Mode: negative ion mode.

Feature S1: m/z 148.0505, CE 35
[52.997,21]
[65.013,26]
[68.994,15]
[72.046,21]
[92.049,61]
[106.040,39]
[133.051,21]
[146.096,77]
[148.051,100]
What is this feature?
Precursor loses C2H2O to 106.040. Elutes at 2.7 min.

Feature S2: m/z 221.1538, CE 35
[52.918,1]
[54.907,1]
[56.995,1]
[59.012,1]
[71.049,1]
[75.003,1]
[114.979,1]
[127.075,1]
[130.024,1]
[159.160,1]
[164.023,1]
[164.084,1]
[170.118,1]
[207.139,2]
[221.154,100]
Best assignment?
Tentative composition C14H21O2-. This scan alone may not settle the call. Elutes at 2.7 min.

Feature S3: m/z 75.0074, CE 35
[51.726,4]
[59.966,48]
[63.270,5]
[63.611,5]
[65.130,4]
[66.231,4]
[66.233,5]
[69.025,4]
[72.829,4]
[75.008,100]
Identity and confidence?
Likely inorganic or metal-containing ion. Elutes at 2.7 min.

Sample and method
Acquired on: Q Exactive
Run type: pooled QC
Method: HILIC negative mode DDA
This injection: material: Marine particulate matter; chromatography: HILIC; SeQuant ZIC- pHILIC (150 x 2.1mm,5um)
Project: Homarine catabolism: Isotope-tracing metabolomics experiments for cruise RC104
